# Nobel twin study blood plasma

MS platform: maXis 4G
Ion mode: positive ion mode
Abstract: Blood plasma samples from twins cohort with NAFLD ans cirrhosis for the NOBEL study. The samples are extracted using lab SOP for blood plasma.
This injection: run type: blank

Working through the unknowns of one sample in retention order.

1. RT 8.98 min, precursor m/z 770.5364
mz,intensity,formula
770.5369,23,C42H77NO9P+ precursor
768.5498,4,
758.5383,3,
726.5513,5,
666.7765,3,
632.3907,3,
629.5283,3,
628.5323,5,C40H70NO4+
627.5374,4,
624.5182,3,
589.3730,3,
589.2527,3,
540.7773,3,
503.5098,3,
489.2187,3,
427.2322,3,
391.2241,3,
381.0635,3,
362.2721,3,
341.3043,6,C21H41O3+
311.3192,3,
302.0595,4,
282.2753,3,
256.0005,3,
240.1293,3,
216.9726,4,
185.0743,3,
184.0747,100,C12H10NO+
170.0943,3,
167.0750,4,
162.9462,5,
161.0487,3,
124.9977,6,
104.1123,3,
86.0972,3,
85.1025,3,
What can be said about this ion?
Likely the lipid PC 34:4;O (C42H76NO9P, [M+H]+). A better scan would help confirm this. Confidence 0.74.

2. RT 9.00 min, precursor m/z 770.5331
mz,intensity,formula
770.5342,25,C42H77NO9P+ precursor
768.5477,4,
738.2737,4,
725.5364,5,
697.3952,5,
688.9936,3,
688.8278,4,
654.8514,5,
634.5021,3,
627.5330,7,C41H71O4+
587.8695,6,
575.3536,3,
542.5139,3,
511.3466,3,
506.3445,4,
478.3285,4,
465.3063,3,
443.2495,3,
380.7746,4,
373.1152,3,
341.3274,4,
333.1707,4,
278.9207,3,
268.8910,3,
266.2815,3,
264.2766,6,
204.0846,3,
186.0774,4,
185.0802,7,
184.0739,100,C5H15NO4P+
162.9526,4,
146.9897,7,
135.0806,3,
125.0034,3,
86.0964,4,C5H12N+
81.0733,6,
Best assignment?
C42H77NO9P+; most likely C42H76NO9P as [M+H]+. No structure assigned. Confidence 0.84.

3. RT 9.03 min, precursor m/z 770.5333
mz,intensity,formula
770.5325,22,C42H77NO9P+ precursor
768.5960,5,
768.5460,5,
767.0439,3,
760.4085,3,
725.8416,3,
654.3654,3,
641.9601,3,
627.5431,5,
626.5007,4,
625.5284,5,
542.4925,3,
422.3059,3,
371.7794,4,
341.3293,3,
310.1418,3,
267.2659,4,
259.0546,3,
253.1490,3,
249.1581,3,
243.0511,3,
242.8644,3,
185.0771,11,
184.0739,100,C5H15NO4P+
181.0698,3,
157.0135,3,
153.0507,3,
149.1004,3,
146.9788,5,
144.0650,4,
143.0863,3,
140.0671,3,
125.0020,10,
109.1018,4,C8H13+
104.1116,3,
86.0965,6,C5H12N+
What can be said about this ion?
Likely the lipid PC 34:4;O (C42H76NO9P, [M+H]+). Confidence 0.75.

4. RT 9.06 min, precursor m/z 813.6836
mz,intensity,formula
813.6860,5,C47H94N2O6P+ precursor
811.6013,7,
810.6119,7,
809.5880,4,
628.5342,2,
627.5319,12,
476.3199,3,
395.3260,3,
341.2977,4,
185.0772,10,
184.0737,100,C5H15NO4P+
163.0189,3,
162.9478,3,
146.9839,3,
133.0956,2,
125.0015,3,
95.0891,2,
86.0968,4,C5H12N+
What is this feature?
C47H94N2O6P+; most likely C47H93N2O6P as [M+H]+. No structure assigned. Confidence 0.89.

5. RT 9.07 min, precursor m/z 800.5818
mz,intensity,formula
800.5803,24,C44H83NO9P+ precursor
784.5841,2,
185.0766,8,
184.0740,100,C5H15NO4P+
124.9999,6,C2H6O4P+
104.1083,3,
86.0976,3,
Which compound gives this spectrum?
Tentative composition C44H83NO9P+. Confidence 0.88.

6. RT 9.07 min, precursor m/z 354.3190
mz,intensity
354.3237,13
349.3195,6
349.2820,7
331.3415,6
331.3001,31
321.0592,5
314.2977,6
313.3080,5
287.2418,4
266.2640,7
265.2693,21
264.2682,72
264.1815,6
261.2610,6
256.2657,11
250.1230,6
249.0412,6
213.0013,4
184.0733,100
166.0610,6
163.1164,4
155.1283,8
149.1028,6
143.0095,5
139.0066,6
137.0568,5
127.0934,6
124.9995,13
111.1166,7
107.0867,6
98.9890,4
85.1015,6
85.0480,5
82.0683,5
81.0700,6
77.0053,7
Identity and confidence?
Not annotated.

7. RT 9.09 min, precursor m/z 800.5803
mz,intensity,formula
800.5829,17,C44H83NO9P+ precursor
185.0777,6,
184.0738,100,C5H15NO4P+
125.0013,5,
86.0984,2,
Which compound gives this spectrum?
Tentative composition C44H83NO9P+. Confidence 0.88.

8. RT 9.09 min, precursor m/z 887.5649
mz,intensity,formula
887.5676,4,C47H84O13P+ precursor
844.0084,4,
829.3502,3,
820.3398,3,
631.5589,3,
630.5477,11,
629.5398,27,
628.6011,4,
628.5416,38,C41H72O4+•
627.5345,100,C41H71O4+
626.5317,4,
625.5177,13,
533.3739,3,
482.2812,3,
342.3058,5,
341.3062,21,C21H41O3+
267.2687,4,C18H35O+
264.2722,6,
238.1198,3,
231.1862,3,
203.1781,3,
184.0742,18,
176.1520,3,
131.0858,3,
125.0016,5,
123.1156,4,
119.0896,3,
117.0731,3,
109.0192,3,
105.0703,5,C8H9+
97.1065,3,
95.0866,4,
93.0664,4,
91.0540,7,C7H7+
85.1000,5,
81.0723,3,
Which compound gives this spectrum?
A weak lead: PI 38:4, C47H83O13P, [M+H]+. Confidence 0.59.
